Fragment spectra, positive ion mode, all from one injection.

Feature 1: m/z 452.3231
89.060[100] (C4H9O2+);133.086[44] (C6H13O3+);145.123[51] (C8H17O2+ from *CCOCCOCCCC);149.118[15] (C7H17O3+);155.071[48] (C8H11O3+);157.086[18] (C8H13O3+);163.133[63] (C8H19O3+ from *OCCOCCOCCCC);217.107[23] (C10H17O5+);
239.149[15] (C10H23O6+);317.196[17]
Assignment: Likely Bis[2-(2-butoxyethoxy)ethyl] hexandioate, CCCCOCCOCCOC(=O)CCCCC(=O)OCCOCCOCCCC (C22H42O8, [M+NH4]+). tR 552 s. Energy setting: 27.5.
Possible structures for C22H42O8 [M+NH4]+ (probability): Bis[2-(2-butoxyethoxy)ethyl] hexandioate, CCCCOCCOCCOC(=O)CCCCC(=O)OCCOCCOCCCC (0.72); none of these (0.28)

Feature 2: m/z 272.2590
57.071[4] (C4H9+);58.066[9] (C3H8N+);65.963[5];71.086[3] (C5H11+);85.102[2] (C6H13+ (C10H21NO2 lost));90.977[4];96.964[2];104.071[24] (C4H10NO2+ (C12H24 lost));
212.165[1];272.259[100] (C16H34NO2+ precursor)
Assignment: Tentatively 2-(Dodecyldimethylammonio)acetate, CCCCCCCCCCCC[N+](C)(C)CC(=O)[O-] or a related isomer (C16H33NO2, [M+H]+). Likely class: Carboxylic acids and derivatives. tR 553 s. Energy setting: 27.5.
Possible structures for C16H33NO2 [M+H]+ (probability): 2-(Dodecyldimethylammonio)acetate, CCCCCCCCCCCC[N+](C)(C)CC(=O)[O-] (0.68); none of these (0.32)

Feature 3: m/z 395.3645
69.071[4] (C5H9+);89.060[9];96.963[6];133.087[4];135.117[5] (C10H15+);180.175[3] (C12H22N+);195.123[3];197.202[40] (C12H25N2+ (C12H22O2 lost));
377.353[57] (C24H45N2O+ (H2O lost));395.364[100] (C24H47N2O2+ precursor)
Assignment: Ion formula probably C24H47N2O2+. tR 554 s. Energy setting: 27.5.
Possible structures for C24H46N2O2 [M+H]+ (probability): 1,14-diazacyclohexacosane-2,15-dione, O=C1CCCCCCCCCCCNC(=O)CCCCCCCCCCCN1 (0.35); none of these (0.65)

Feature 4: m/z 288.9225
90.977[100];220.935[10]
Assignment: Likely inorganic or metal-containing ion. tR 554 s. Energy setting: 27.5.

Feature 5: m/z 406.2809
80.949[7];96.962[15];96.965[25];129.019[57] (C5H5O4+);157.014[7] (C6H5O5+);164.921[15];185.081[100] (C9H13O4+);212.119[14];
245.139[13] (C12H21O5+ (C8H19NO2 lost));259.155[8] (C13H23O5+ (C7H17NO2 lost))
Assignment: C20H40NO7+; most likely C20H36O7 as [M+NH4]+. No structure assigned. A better scan would help confirm this. tR 555 s. Energy setting: 27.5.
Possible structures for C20H36O7 [M+NH4]+ (probability): CCCCCCOC(=O)C(O)(CC(=O)OCCCC)CC(=O)OCCCC (0.16); CCCCCCOC(=O)CC(O)(CC(=O)OCCCC)C(=O)OCCCC (in silico) (0.09); none of these (0.75)

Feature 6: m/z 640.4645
89.060[67] (C4H9O2+);121.102[24] (C9H13+);123.117[19] (C9H15+);133.086[60] (C6H13O3+);135.117[100] (C10H15+);191.180[22] (C14H23+);216.124[41] (C10H18NO4+);232.908[19];
283.263[37] (C18H35O2+);300.896[28]
Assignment: Ion formula probably C32H66NO11+. The call may need more than this one scan. tR 556 s. Energy setting: 27.5.

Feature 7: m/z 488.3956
57.071[51] (C4H9+);80.949[19];90.977[18];96.964[22];127.112[57] (C8H15O+);145.123[23] (C8H17O2+);158.965[22];216.923[19];
226.952[20];327.254[100] (C19H35O4+ (C8H19NO2 lost))
Assignment: Ion formula probably C27H54NO6+. tR 556 s. Energy setting: 27.5.

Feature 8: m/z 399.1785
57.071[59] (C4H9+);65.954[100];71.086[33] (C5H11+);80.949[34];83.086[36] (C6H11+);90.977[29];96.963[37];101.097[35] (C6H13O+);
164.921[32];296.295[77]
Assignment: The ion is C18H32KO7+. Likely class: Carboxylic acids and derivatives. Another ion of the same compound would help confirm this. tR 557 s. Energy setting: 27.5.

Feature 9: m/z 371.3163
57.071[19] (C4H9+);71.086[27] (C5H11+);91.058[21];101.060[58] (C5H9O2+);111.045[33] (C6H7O2+);129.055[100] (C6H9O3+);147.066[76] (C6H11O4+);171.102[27] (C9H15O3+);
268.264[60];285.010[13]
Assignment: Tentatively Di(2-ethylhexyl) adipate, CCCCC(CC)COC(=O)CCCCC(=O)OCC(CC)CCCC (C22H42O4, [M+H]+). Likely class: Fatty Acyls. tR 557 s. Energy setting: 27.5.
Possible structures for C22H42O4 [M+H]+ (probability): Di(2-ethylhexyl) adipate, CCCCC(CC)COC(=O)CCCCC(=O)OCC(CC)CCCC (0.67); Dioctyl adipate, CCCCCCCCOC(=O)CCCCC(=O)OCCCCCCCC (0.08); none of these (0.25)

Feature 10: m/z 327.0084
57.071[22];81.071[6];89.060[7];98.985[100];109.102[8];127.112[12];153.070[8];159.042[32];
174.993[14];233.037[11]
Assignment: Ion formula probably C9H19Cl3O4P+. The spectrum may be mixed. tR 557 s. Energy setting: 27.5.

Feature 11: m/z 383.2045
71.086[1] (C5H11+);95.086[1] (C7H11+);207.063[2] (C9H12NaO4+ (C9H20O3 lost));253.069[1] (C10H14NaO6+ (C8H18O lost));267.121[7] (C12H20NaO5+ (C6H12O2 lost));281.136[5] (C13H22NaO5+ (C5H10O2 lost));327.142[17] (C14H24NaO7+ (C4H8 lost));383.205[100] (C18H32NaO7+ precursor)
Assignment: Likely Tributyl citrate, CCCCOC(=O)CC(O)(CC(=O)OCCCC)C(=O)OCCCC (C18H32O7, [M+Na]+). Likely class: Carboxylic acids and derivatives. tR 558 s. Energy setting: 27.5.
Possible structures for C18H32O7 [M+Na]+ (probability): Tributyl citrate, CCCCOC(=O)CC(O)(CC(=O)OCCCC)C(=O)OCCCC (0.89); tris(2-methylpropyl) 2-hydroxypropane-1,2,3-tricarboxylate, CC(C)COC(=O)CC(O)(CC(=O)OCC(C)C)C(=O)OCC(C)C (0.06); none of these (0.05)

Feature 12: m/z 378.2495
57.071[4] (C4H9+ from *CCCC);89.060[6] (C4H9O2+);96.963[5];129.019[92] (C5H5O4+);157.014[9] (C6H5O5+);164.921[7];185.081[100] (C9H13O4+ (C9H23NO3 lost));224.877[4];
245.139[15] (C12H21O5+ from *C(O)(CC(=O)OCCCC)C(=O)OCCCC)
Assignment: Likely Tributyl citrate, CCCCOC(=O)CC(O)(CC(=O)OCCCC)C(=O)OCCCC (C18H32O7, [M+NH4]+). Likely class: Carboxylic acids and derivatives. tR 559 s. Energy setting: 27.5.
Possible structures for C18H32O7 [M+NH4]+ (probability): Tributyl citrate, CCCCOC(=O)CC(O)(CC(=O)OCCCC)C(=O)OCCCC (0.72); tris(2-methylpropyl) 2-hydroxypropane-1,2,3-tricarboxylate, CC(C)COC(=O)CC(O)(CC(=O)OCC(C)C)C(=O)OCC(C)C (0.05); dibutyl 2-(1-butylperoxyethenyl)-2-hydroxybutanedioate, C=C(OOCCCC)C(O)(CC(=O)OCCCC)C(=O)OCCCC (0.03); none of these (0.20)

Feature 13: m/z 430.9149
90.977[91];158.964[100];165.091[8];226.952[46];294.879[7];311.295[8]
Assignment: Likely salt cluster ion: C6H6O12Na7+. tR 559 s. Energy setting: 27.5.

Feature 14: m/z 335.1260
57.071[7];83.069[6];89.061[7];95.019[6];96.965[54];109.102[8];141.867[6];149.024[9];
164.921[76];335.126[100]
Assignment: The ion is C19H20NaO4+. Another ion of the same compound would help confirm this. Some main peaks are unassigned, so the spectrum may be mixed. tR 560 s. Energy setting: 27.5.

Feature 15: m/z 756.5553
86.097[6] (C5H12N+);184.074[100] (C5H15NO4P+)
Assignment: C42H79NO8P+; most likely C42H78NO8P as [M+H]+. No structure assigned. Likely class: Glycerophospholipids. tR 560 s. Energy setting: 27.5.

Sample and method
Source: Homo sapiens
MS platform: Thermo Q Exactive Orbitrap
Preparation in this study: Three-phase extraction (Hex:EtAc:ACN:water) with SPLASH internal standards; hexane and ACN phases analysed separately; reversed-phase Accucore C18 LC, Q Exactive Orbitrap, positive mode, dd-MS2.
Sample metadata: extract: acetonitrile phase (polar lipids); clinical group: healthy; material: adipose tissue; sample source: Abdominal WAT; chromatography: Reversed phase; Thermo Accucore C18 (150 x 2.1mm,2.6um)
Dataset: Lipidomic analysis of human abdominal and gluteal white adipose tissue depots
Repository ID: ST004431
